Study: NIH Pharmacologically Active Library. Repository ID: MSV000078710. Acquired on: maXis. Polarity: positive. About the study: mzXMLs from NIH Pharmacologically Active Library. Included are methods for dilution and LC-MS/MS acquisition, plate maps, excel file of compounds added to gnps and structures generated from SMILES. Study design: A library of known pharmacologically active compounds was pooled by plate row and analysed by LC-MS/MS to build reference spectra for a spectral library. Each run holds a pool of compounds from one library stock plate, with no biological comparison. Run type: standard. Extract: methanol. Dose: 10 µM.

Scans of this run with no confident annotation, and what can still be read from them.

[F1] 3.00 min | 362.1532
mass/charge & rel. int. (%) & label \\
99.0922 & 15 & C5H11N2+ from *N1CCN(C)CC1 \\
120.0594 & 14 &  \\
129.0658 & 12 & C5H9N2O2+ \\
146.0957 & 14 &  \\
170.0831 & 11 &  \\
179.0366 & 14 &  \\
194.0570 & 13 &  \\
207.0543 & 16 & C10H8FN2O2+ \\
212.9120 & 12 &  \\
218.0572 & 11 &  \\
219.0564 & 21 & C11H8FN2O2+ \\
221.0680 & 25 &  \\
226.9488 & 14 &  \\
241.0966 & 16 &  \\
248.0766 & 16 &  \\
261.1030 & 100 &  \\
262.1054 & 16 &  \\
268.1077 & 15 &  \\
305.1661 & 11 &  \\
314.1357 & 12 & C18H20NO4+ loss of HFN2 \\
318.1577 & 40 & C17H21FN3O2+ loss of CO2 \\
319.1681 & 14 &  \\
Likely Levofloxacin, CC1COc2c(N3CCN(C)CC3)c(F)cc3c(=O)c(C(=O)O)cn1c23 (C18H20FN3O4, [M+H]+). Likely class: Quinolines and derivatives.
Candidates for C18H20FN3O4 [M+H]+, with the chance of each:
  Levofloxacin, CC1COc2c(N3CCN(C)CC3)c(F)cc3c(=O)c(C(=O)O)cn1c23 77%
  CC1C(C(=O)O)Oc2c(N3CCN(C)CC3)c(F)cc3c(=O)ccn1c23 6%
  CC1COc2c(F)c(N3CCN(C)CC3)cc3c(=O)c(C(=O)O)cn1c23 4%
  none of these 13%

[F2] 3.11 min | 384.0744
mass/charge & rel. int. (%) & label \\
135.0124 & 21 & C4H7O3S+ \\
136.0206 & 100 & C7H6NS+ \\
137.0279 & 72 & C4H9O3S+ \\
162.0343 & 22 &  \\
163.0423 & 59 & C6H11O3S+ \\
194.0642 & 18 &  \\
195.0704 & 56 &  \\
196.0793 & 30 & C10H14NOS+ \\
210.0325 & 26 & C8H8N3O2S+ \\
210.0504 & 21 & C8H8N3O4+ \\
214.9917 & 60 &  \\
217.0090 & 92 & C7H9N2O2S2+ \\
219.0054 & 19 &  \\
221.1051 & 52 &  \\
221.9317 & 23 &  \\
247.1132 & 17 & C10H19N2O3S+ \\
253.0778 & 53 &  \\
258.0198 & 15 &  \\
278.9524 & 69 &  \\
279.0906 & 24 &  \\
279.9615 & 19 &  \\
280.9659 & 34 &  \\
Likely Brinzolamide, CCNC1CN(CCCOC)S(=O)(=O)c2sc(S(N)(=O)=O)cc21 (C12H21N3O5S3, [M+H]+).
Candidates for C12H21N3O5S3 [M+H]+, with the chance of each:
  Brinzolamide, CCNC1CN(CCCOC)S(=O)(=O)c2sc(S(N)(=O)=O)cc21 79%
  none of these 21%

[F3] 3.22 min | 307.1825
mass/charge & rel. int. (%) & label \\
115.0545 & 55 & C9H7+ \\
117.0678 & 66 & C9H9+ \\
119.0841 & 28 & C9H11+ \\
130.0644 & 82 & C9H8N+ \\
132.0790 & 38 & C9H10N+ \\
143.0677 & 27 &  \\
144.0806 & 100 & C10H10N+ \\
148.1108 & 57 & C10H14N+ \\
158.0607 & 41 & C10H8NO+ \\
158.0943 & 32 & C11H12N+ \\
160.0742 & 90 & C10H10NO+ \\
160.1125 & 37 & C11H14N+ \\
185.1038 & 34 &  \\
203.1158 & 31 & C12H15N2O+ \\
217.0869 & 28 &  \\
218.0935 & 38 & C16H12N+ loss of C4H11NO \\
230.0996 & 30 &  \\
231.1012 & 58 &  \\
244.1130 & 40 & C18H14N+ loss of C2H9NO \\
246.1255 & 64 & C18H16N+ loss of C2H7NO \\
250.1247 & 28 & C17H16NO+ loss of C3H7N \\
258.1230 & 48 &  \\
Best ion formula, uncertain: C20H23N2O+.

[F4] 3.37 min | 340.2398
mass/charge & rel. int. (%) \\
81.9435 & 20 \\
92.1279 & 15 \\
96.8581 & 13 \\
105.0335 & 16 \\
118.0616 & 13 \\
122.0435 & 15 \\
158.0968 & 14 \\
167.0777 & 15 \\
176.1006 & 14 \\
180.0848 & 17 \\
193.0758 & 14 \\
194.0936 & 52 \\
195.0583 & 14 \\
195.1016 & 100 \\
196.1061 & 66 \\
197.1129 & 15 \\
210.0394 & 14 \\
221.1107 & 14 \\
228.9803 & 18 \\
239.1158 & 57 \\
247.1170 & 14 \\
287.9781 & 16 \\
Tentatively disopyramide, CC(C)N(CCC(C(N)=O)(c1ccccc1)c1ccccn1)C(C)C (C21H29N3O, [M+H]+). Some main peaks are unassigned, so the spectrum may be mixed.

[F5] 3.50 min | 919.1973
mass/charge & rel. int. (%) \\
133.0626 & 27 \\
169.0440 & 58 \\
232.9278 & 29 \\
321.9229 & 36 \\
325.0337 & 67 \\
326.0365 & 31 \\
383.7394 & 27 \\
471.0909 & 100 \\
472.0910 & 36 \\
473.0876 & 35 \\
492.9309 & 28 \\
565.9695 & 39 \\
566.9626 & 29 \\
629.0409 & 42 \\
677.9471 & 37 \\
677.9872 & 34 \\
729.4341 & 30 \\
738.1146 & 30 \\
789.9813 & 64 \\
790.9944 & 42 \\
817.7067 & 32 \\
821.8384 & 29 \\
Tentatively quercitrin, CC1OC(Oc2c(-c3ccc(O)c(O)c3)oc3cc(O)cc(O)c3c2=O)C(O)C(O)C1O or a related isomer (C21H20O11, [2M+Na]+). This ion alone may not settle the call.

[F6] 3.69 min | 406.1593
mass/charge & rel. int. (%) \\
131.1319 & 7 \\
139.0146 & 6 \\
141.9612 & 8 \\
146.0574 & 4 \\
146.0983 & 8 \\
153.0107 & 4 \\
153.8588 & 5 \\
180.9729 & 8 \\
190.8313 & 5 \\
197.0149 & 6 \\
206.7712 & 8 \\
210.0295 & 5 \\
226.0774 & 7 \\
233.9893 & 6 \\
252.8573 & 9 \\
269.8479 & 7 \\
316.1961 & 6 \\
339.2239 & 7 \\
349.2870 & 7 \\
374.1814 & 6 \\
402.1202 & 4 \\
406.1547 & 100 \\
Composition C21H25N3NaO2S+; not identified further. This ion alone may not settle the call.

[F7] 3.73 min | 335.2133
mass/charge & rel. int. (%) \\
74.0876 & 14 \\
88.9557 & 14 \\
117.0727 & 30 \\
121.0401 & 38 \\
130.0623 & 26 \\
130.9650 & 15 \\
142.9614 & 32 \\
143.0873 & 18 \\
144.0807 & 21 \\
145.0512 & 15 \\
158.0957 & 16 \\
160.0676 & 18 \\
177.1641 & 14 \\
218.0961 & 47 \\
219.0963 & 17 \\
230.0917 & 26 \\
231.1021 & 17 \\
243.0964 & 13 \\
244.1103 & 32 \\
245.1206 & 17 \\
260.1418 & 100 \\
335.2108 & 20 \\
Best ion formula, uncertain: C22H27N2O+. Some main peaks are unassigned, so the spectrum may be mixed.

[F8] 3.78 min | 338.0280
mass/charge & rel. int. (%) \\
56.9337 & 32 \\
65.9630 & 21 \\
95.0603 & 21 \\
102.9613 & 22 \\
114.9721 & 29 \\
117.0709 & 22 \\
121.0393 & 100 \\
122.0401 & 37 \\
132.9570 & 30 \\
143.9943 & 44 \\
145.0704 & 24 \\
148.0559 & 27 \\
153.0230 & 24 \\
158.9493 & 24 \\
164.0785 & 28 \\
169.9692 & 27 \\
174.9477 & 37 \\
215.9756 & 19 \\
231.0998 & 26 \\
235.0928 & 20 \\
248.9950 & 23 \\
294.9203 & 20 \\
Tentatively tenoxicam, CN1C(C(=O)Nc2ccccn2)=C(O)c2sccc2S1(=O)=O (C13H11N3O4S2, [M+H]+).

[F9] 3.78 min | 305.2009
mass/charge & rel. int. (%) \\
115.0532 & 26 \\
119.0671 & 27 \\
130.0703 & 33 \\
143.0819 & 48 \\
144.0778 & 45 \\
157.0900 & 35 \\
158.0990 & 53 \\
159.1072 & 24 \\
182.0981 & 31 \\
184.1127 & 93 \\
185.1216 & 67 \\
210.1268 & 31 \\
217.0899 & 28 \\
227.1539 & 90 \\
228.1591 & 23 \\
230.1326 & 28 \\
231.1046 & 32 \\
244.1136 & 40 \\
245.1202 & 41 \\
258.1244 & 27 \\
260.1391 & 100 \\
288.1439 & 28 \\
Best ion formula, uncertain: C21H25N2+. Some main peaks are unassigned, so the spectrum may be mixed.

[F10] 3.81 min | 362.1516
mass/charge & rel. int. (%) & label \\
102.0887 & 23 &  \\
112.9621 & 26 &  \\
146.0960 & 19 &  \\
158.0245 & 22 &  \\
163.9514 & 21 &  \\
170.0705 & 21 &  \\
179.0290 & 20 &  \\
191.0349 & 41 & C10H7O4+ \\
201.0387 & 26 &  \\
204.0470 & 23 & C11H7FNO2+ \\
218.1193 & 19 &  \\
221.0744 & 27 & C16H10F+ \\
250.1145 & 19 &  \\
258.1163 & 22 &  \\
261.1008 & 100 &  \\
262.1041 & 62 & C14H16NO4+ \\
284.1677 & 21 &  \\
298.1148 & 20 & C16H16N3O3+ loss of C2H5FO \\
310.1065 & 22 &  \\
314.1222 & 20 &  \\
318.1581 & 36 & C17H21FN3O2+ loss of CO2 \\
321.1743 & 25 &  \\
Tentatively Levofloxacin, CC1COc2c(N3CCN(C)CC3)c(F)cc3c(=O)c(C(=O)O)cn1c23 (C18H20FN3O4, [M+H]+). Likely class: Quinolines and derivatives.
Candidates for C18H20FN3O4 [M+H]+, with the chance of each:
  Levofloxacin, CC1COc2c(N3CCN(C)CC3)c(F)cc3c(=O)c(C(=O)O)cn1c23 57%
  COc1c(N2CCNCC2)c(F)cc2c(=O)c(C(=O)O)cn(C3CC3)c12 5%
  CC1CNCCN1c1c(F)cc2c(=O)c(C(=O)O)cn(C3CC3)c2c1O (in silico) 4%
  none of these 34%

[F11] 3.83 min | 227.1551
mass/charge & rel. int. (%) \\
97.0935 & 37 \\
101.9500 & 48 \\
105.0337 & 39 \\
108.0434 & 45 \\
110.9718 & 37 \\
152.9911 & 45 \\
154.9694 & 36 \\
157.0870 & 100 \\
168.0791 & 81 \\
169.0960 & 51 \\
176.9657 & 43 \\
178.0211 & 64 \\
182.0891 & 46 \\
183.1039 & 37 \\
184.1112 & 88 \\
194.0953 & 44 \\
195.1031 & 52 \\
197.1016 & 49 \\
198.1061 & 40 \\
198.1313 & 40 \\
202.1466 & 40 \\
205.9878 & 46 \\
Tentatively Pirlindole, Cc1ccc2c(c1)c1c3n2CCNC3CCC1 (C15H18N2, [M+H]+). Some main peaks are unassigned, so the spectrum may be mixed.

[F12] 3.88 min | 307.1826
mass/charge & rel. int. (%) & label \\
117.0681 & 25 & C9H9+ \\
130.0652 & 16 & C9H8N+ \\
131.0726 & 29 &  \\
144.0793 & 43 & C10H10N+ \\
145.0875 & 21 &  \\
146.0968 & 69 & C10H12N+ \\
185.1060 & 25 & C12H13N2+ \\
186.1096 & 13 &  \\
217.0857 & 40 &  \\
218.0945 & 56 & C16H12N+ loss of C4H11NO \\
230.0946 & 41 & C17H12N+ loss of C3H11NO \\
231.1004 & 27 &  \\
232.1090 & 14 & C17H14N+ loss of C3H9NO \\
244.1090 & 60 & C18H14N+ loss of C2H9NO \\
245.1184 & 45 &  \\
246.1273 & 39 & C18H16N+ loss of C2H7NO \\
247.1298 & 22 &  \\
248.1333 & 18 &  \\
258.1270 & 13 & C19H16N+ loss of CH7NO \\
260.1413 & 100 & C19H18N+ loss of CH5NO \\
261.1485 & 13 &  \\
290.1758 & 21 &  \\
Best ion formula, uncertain: C20H23N2O+.

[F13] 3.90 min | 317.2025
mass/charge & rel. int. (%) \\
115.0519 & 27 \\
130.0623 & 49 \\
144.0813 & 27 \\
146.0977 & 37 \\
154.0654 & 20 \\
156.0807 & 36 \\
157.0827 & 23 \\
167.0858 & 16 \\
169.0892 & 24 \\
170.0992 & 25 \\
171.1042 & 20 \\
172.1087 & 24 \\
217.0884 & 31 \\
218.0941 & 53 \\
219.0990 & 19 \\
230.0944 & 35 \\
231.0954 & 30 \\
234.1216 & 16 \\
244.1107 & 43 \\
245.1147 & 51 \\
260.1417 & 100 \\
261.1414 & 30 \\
C22H25N2+; most likely C22H24N2 as [M+H]+. No structure assigned.

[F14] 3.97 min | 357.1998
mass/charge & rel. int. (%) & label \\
60.0248 & 12 & C2H3FN+ \\
86.9714 & 11 &  \\
95.0308 & 28 &  \\
96.0391 & 11 &  \\
108.0267 & 10 &  \\
118.0809 & 11 &  \\
123.0229 & 80 &  \\
128.0616 & 12 &  \\
128.1067 & 11 & C7H14NO+ \\
144.0797 & 12 &  \\
156.0762 & 12 &  \\
162.0859 & 11 &  \\
165.0684 & 100 & C13H9+ \\
166.0983 & 13 &  \\
202.1010 & 12 & C13H13FN+ \\
244.1165 & 12 &  \\
245.1125 & 10 &  \\
258.1416 & 13 &  \\
259.1436 & 10 & C15H19N2O2+ loss of C6H7F \\
260.1389 & 17 &  \\
261.1519 & 13 &  \\
278.1169 & 13 &  \\
Tentatively Fluanisone, COc1ccccc1N1CCN(CCCC(=O)c2ccc(F)cc2)CC1 (C21H25FN2O2, [M+H]+). Likely class: Organooxygen compounds.
Candidates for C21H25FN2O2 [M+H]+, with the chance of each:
  Fluanisone, COc1ccccc1N1CCN(CCCC(=O)c2ccc(F)cc2)CC1 65%
  none of these 35%

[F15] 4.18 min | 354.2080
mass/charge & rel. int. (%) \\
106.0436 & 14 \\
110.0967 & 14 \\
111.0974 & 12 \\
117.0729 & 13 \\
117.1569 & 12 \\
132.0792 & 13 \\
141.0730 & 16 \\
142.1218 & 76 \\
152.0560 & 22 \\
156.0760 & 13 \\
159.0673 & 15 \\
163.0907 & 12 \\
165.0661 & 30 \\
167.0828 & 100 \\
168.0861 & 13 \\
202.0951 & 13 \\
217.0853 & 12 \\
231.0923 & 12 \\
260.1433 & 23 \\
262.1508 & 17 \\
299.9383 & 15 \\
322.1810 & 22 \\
Best ion formula, uncertain: C22H28NO3+. Some main peaks are unassigned, so the spectrum may be mixed.

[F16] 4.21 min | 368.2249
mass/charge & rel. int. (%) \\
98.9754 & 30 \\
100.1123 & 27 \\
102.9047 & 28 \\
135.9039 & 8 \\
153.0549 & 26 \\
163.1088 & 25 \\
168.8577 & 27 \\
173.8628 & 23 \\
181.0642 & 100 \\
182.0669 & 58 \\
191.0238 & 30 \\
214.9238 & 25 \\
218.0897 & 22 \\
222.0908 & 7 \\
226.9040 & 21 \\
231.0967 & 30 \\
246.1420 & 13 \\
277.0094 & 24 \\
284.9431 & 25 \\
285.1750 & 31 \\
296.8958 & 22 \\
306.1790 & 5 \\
Composition C23H30NO3+; not identified further. Some main peaks are unassigned, so the spectrum may be mixed.

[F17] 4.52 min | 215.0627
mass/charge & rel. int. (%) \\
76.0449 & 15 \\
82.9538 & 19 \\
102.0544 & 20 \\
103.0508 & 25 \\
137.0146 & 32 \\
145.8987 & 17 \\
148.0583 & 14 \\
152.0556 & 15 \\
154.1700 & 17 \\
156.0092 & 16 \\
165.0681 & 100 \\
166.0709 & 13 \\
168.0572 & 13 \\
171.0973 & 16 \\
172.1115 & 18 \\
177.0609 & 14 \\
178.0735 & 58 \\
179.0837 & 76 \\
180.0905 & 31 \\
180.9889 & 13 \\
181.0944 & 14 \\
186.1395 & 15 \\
Best ion formula, uncertain: C14H12Cl+. A better scan would help confirm this. Some main peaks are unassigned, so the spectrum may be mixed.

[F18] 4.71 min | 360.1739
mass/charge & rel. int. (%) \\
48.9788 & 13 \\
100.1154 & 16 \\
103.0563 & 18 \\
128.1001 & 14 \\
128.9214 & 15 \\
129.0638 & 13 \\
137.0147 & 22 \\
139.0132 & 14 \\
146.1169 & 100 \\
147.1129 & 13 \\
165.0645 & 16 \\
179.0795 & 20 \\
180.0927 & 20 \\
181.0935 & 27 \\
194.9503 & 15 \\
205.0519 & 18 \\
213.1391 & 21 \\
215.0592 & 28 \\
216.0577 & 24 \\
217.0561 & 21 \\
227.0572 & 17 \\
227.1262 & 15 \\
C21H27ClNO2+; most likely C21H26ClNO2 as [M+H]+. No structure assigned. Some main peaks are unassigned, so the spectrum may be mixed.

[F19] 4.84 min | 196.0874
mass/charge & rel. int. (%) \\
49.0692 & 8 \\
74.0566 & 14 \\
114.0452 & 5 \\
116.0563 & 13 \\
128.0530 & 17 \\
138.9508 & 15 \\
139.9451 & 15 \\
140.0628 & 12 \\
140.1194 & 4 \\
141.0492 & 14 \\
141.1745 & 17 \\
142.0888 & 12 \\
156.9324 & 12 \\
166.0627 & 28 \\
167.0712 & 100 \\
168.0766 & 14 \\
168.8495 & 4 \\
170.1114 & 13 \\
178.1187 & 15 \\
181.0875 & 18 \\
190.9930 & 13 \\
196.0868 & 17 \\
C12H10N3+; most likely C12H9N3 as [M+H]+. No structure assigned. Some main peaks are unassigned, so the spectrum may be mixed.

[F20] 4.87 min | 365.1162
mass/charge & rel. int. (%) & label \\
148.0198 & 6 & C8H6NS+ \\
149.0271 & 15 &  \\
162.0353 & 7 &  \\
173.0281 & 100 &  \\
174.0311 & 17 &  \\
175.0198 & 5 &  \\
175.0443 & 19 &  \\
186.0357 & 46 & C11H8NS+ \\
187.0431 & 11 &  \\
188.0512 & 76 & C11H10NS+ \\
189.0547 & 8 &  \\
200.0466 & 5 &  \\
201.0606 & 5 &  \\
202.0682 & 6 & C12H12NS+ \\
226.8976 & 4 &  \\
307.0346 & 24 & C17H11N2S2+ loss of C4H10 \\
308.0286 & 10 &  \\
309.0508 & 10 & C17H13N2S2+ loss of C4H8 \\
336.0724 & 44 &  \\
337.0751 & 13 &  \\
338.0685 & 5 &  \\
365.1117 & 26 & precursor \\
C21H21N2S2+; most likely C21H21N2S2 as [M]+. No structure assigned.
Candidates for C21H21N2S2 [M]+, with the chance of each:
  alazanine, CCN1C(=CC=Cc2sc3ccccc3[n+]2CC)Sc2ccccc21 24%
  none of these 76%

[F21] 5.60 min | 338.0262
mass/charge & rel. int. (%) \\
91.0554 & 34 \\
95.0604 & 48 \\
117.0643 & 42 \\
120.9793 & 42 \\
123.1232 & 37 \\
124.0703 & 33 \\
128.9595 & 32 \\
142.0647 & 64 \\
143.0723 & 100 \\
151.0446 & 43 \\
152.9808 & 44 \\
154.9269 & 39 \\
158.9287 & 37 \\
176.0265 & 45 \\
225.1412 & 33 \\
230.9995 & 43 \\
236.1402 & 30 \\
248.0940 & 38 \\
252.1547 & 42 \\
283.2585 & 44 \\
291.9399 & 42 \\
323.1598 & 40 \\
Tentatively tenoxicam, CN1C(C(=O)Nc2ccccn2)=C(O)c2sccc2S1(=O)=O (C13H11N3O4S2, [M+H]+). Some main peaks are unassigned, so the spectrum may be mixed.

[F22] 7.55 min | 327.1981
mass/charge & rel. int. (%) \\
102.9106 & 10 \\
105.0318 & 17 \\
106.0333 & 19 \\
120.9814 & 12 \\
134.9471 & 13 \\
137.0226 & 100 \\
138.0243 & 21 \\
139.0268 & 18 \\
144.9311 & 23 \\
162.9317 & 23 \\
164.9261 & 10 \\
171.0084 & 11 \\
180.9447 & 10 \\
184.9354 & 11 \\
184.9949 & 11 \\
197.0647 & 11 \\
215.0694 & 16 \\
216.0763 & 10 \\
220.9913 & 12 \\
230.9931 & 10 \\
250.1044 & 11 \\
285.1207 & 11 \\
Tentatively Octabenzone, CCCCCCCCOc1ccc(C(=O)c2ccccc2)c(O)c1 or a related isomer (C21H26O3, [M+H]+). Some main peaks are unassigned, so the spectrum may be mixed.

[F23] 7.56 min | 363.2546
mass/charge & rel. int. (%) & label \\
57.8973 & 9 &  \\
67.0700 & 11 &  \\
90.0742 & 10 &  \\
121.0309 & 9 &  \\
121.0887 & 7 &  \\
138.1287 & 12 &  \\
145.0917 & 10 &  \\
149.0216 & 100 & C8H5O3+ \\
150.0238 & 9 &  \\
151.0299 & 7 &  \\
175.1851 & 8 &  \\
192.1006 & 7 &  \\
208.1124 & 9 &  \\
225.1083 & 9 &  \\
234.2264 & 6 &  \\
242.1019 & 12 &  \\
261.1238 & 9 &  \\
275.9234 & 6 &  \\
287.1239 & 8 &  \\
318.1557 & 4 &  \\
323.1276 & 9 &  \\
363.2574 & 6 &  \\
Tentatively Diheptyl phthalate, CCCCCCCOC(=O)c1ccccc1C(=O)OCCCCCCC or a related isomer (C22H34O4, [M+H]+). A better scan would help confirm this.
